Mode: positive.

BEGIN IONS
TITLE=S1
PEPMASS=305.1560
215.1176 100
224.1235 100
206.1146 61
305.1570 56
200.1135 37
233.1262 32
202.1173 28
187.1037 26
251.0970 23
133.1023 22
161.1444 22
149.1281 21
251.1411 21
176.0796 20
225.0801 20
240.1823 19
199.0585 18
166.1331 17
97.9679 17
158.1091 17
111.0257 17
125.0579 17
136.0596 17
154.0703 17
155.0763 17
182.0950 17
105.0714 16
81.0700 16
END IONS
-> Fragments with one fitting formula: 81.0700 C6H9+. Eluted at 298 s.

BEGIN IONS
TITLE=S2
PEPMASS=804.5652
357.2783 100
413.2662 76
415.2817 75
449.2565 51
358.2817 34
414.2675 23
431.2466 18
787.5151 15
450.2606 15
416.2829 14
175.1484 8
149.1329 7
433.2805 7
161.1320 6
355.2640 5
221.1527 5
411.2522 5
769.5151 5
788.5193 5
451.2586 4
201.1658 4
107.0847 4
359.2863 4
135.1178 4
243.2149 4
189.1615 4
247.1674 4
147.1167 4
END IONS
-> Fragments with one fitting formula: 161.1320 C12H17+, 149.1329 C11H17+. Eluted at 335 s.

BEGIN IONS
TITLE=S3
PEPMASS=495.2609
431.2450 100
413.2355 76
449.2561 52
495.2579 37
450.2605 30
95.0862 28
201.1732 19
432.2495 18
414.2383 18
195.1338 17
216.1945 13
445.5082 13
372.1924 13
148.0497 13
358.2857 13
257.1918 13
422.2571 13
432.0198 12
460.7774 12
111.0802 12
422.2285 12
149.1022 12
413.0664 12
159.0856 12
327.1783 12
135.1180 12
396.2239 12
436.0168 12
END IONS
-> Neutral losses: CH2O2 to 449.2561, CH2O2 + H2O to 431.2450. Fragments with one fitting formula: 95.0862 C7H11+. Eluted at 332 s.

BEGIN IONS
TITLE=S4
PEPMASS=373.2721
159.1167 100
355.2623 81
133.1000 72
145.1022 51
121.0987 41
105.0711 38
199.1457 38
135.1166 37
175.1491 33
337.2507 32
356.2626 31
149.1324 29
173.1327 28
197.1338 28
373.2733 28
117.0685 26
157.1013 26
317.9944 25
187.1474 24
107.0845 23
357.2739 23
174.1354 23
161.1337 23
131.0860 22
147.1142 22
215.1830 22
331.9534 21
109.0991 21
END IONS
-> Composition C24H37O3+; not identified further. Eluted at 343 s.

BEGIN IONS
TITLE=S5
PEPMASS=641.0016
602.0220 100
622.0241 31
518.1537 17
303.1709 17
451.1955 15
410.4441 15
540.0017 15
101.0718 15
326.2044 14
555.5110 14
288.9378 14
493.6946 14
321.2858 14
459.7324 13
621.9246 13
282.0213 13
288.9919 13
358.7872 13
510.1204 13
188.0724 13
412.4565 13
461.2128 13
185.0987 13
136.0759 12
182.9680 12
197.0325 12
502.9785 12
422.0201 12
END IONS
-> Fragments with one fitting formula: 136.0759 C8H10NO+, 101.0718 C4H9N2O+. Eluted at 237 s.

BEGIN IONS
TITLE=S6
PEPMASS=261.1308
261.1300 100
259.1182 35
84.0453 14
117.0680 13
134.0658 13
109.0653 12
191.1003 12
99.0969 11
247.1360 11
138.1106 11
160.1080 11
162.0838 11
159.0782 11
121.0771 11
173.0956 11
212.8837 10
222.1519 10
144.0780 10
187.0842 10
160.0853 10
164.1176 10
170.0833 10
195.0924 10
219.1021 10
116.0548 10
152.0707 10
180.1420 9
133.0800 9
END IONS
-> Fragments with one fitting formula: 164.1176 C9H14N3+, 160.1080 C6H14N3O2+, 152.0707 C8H10NO2+, 109.0653 C7H9O+. Eluted at 623 s.

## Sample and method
Organism or sample type: Rattus norvegicus
Instrument: maXis
Sample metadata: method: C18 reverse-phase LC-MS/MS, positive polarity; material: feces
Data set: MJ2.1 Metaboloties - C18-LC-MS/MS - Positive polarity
